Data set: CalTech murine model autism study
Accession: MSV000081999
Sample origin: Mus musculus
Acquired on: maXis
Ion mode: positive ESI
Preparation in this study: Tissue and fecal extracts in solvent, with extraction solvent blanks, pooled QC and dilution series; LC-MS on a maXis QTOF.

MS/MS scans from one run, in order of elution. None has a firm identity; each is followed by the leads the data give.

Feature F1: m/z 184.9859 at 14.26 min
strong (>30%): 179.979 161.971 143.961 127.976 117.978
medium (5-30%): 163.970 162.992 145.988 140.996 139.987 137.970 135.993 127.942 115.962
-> Reads as inorganic or metal-containing ion. Confidence 0.80.

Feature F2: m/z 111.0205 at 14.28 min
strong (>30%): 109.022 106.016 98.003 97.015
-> Best ion formula, uncertain: C2H8O3P+. A better scan would help confirm this.

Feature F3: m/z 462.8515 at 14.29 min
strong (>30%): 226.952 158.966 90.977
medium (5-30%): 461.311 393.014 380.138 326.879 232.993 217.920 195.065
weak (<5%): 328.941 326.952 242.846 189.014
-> Reads as inorganic or metal-containing ion. A better scan would help confirm this. Confidence 0.78.

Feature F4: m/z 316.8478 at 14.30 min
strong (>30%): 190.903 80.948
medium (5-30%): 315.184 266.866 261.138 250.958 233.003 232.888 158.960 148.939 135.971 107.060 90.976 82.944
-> Reads as inorganic or metal-containing ion. A better scan would help confirm this. Confidence 0.73.

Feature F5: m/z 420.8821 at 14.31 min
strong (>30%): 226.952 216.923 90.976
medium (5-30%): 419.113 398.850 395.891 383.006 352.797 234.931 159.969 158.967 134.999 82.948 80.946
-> Reads as inorganic or metal-containing ion. A better scan would help confirm this. Confidence 0.77.

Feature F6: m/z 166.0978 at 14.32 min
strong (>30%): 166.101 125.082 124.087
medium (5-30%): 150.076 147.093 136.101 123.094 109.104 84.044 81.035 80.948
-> Losses from the precursor: C2H2O to 124.087.

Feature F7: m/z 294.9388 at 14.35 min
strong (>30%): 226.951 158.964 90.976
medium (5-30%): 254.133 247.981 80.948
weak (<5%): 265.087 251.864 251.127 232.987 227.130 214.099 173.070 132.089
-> Probably not a sample metabolite as such: salt cluster ion, C4O4F6Na3+. Confidence 0.97.

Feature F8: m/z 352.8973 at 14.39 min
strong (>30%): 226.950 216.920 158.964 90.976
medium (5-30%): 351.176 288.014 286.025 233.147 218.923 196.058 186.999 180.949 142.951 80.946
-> Reads as inorganic or metal-containing ion. Confidence 0.80.

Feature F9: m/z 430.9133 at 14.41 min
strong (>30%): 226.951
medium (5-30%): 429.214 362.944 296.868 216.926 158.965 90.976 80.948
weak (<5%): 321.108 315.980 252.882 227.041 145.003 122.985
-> Reads as inorganic or metal-containing ion. A better scan would help confirm this. Confidence 0.66.

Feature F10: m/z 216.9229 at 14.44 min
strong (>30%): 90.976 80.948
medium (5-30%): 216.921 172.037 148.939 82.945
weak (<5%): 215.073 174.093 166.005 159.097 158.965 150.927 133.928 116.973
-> Probably not a sample metabolite as such: salt cluster ion, C2H2O4ClNa4+. Confidence 0.97.

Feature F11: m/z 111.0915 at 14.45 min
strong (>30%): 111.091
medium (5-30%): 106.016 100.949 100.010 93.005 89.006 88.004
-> Best ion formula, uncertain: C6H11N2+. A better scan would help confirm this.

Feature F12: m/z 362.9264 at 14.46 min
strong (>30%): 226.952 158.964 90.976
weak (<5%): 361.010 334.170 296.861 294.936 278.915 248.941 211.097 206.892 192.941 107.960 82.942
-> Reads as inorganic or metal-containing ion. Confidence 0.80.

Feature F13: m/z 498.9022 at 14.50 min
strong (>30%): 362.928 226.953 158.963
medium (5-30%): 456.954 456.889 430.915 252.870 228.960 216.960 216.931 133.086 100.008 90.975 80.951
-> Reads as inorganic or metal-containing ion. A better scan would help confirm this. Confidence 0.78.

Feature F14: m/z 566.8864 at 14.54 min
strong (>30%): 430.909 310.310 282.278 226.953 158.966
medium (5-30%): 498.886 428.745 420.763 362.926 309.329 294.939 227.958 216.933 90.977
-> Reads as inorganic or metal-containing ion. A better scan would help confirm this. Confidence 0.75.

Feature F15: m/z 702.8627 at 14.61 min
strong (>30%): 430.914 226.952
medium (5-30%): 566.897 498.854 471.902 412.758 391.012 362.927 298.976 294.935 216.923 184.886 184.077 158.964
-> Probably not a sample metabolite as such: salt cluster ion, C10H6O16F6Na9+. A better scan would help confirm this. Confidence 0.89.

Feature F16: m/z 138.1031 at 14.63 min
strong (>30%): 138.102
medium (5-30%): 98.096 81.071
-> Ion C7H12N3+, likely [M+H]+ of C7H11N3; structure open. A better scan would help confirm this. Confidence 0.81.

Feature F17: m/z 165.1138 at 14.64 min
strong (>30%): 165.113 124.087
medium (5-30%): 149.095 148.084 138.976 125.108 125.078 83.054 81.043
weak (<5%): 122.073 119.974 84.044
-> Best ion formula, uncertain: C8H13N4+. A better scan would help confirm this. Confidence 0.68.

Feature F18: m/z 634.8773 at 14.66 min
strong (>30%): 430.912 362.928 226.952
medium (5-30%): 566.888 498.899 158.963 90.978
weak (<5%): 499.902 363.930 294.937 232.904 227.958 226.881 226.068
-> Reads as inorganic or metal-containing ion. Confidence 0.80.

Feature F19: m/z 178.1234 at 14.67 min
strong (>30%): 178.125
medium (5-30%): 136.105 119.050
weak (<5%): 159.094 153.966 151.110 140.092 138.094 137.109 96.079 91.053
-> Losses from the precursor: C3H9N to 119.050. Tentative formulas, best first: C11H16NO+ (score 0.44, explains 41%).

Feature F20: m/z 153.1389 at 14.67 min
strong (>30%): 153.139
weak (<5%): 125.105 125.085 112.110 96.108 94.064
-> Losses from the precursor: C3H9N to 94.064. Best ion formula, uncertain: C9H17N2+. A better scan would help confirm this.

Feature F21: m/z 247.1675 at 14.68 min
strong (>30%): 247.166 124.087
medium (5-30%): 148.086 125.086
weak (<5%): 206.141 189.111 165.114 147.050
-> Best ion formula, uncertain: C12H19N6+. Confidence 0.74.

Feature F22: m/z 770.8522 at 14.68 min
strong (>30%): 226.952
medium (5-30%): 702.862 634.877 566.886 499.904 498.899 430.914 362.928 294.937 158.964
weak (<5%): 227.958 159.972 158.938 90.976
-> Probably not a sample metabolite as such: salt cluster ion, C11H7O18F6Na10+. Confidence 0.90.

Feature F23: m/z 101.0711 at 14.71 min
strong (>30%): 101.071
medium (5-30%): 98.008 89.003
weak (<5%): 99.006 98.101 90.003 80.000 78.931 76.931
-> Best ion formula, uncertain: C4H9N2O+. A better scan would help confirm this.

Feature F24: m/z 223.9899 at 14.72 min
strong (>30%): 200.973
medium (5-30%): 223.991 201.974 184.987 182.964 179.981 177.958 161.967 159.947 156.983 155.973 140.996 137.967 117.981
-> Reads as inorganic or metal-containing ion. A better scan would help confirm this. Confidence 0.63.

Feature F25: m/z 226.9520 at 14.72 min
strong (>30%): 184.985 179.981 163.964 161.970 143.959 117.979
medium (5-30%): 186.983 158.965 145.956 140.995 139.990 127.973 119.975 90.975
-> Reads as inorganic or metal-containing ion. Confidence 0.80.

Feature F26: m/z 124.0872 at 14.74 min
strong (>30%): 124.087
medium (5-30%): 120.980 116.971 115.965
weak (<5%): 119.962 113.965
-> Best ion formula, uncertain: C6H10N3+.

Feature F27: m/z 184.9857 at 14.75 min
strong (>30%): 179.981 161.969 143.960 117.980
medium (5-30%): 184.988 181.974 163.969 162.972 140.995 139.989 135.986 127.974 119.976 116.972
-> Reads as inorganic or metal-containing ion. Confidence 0.80.

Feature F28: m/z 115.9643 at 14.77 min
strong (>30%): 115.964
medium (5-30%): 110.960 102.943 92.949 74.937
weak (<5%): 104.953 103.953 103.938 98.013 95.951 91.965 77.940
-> Reads as inorganic or metal-containing ion. Confidence 0.80.

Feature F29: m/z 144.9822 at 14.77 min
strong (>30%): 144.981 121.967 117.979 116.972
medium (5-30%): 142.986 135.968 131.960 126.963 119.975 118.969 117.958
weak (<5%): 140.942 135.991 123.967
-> Reads as inorganic or metal-containing ion. Confidence 0.80.
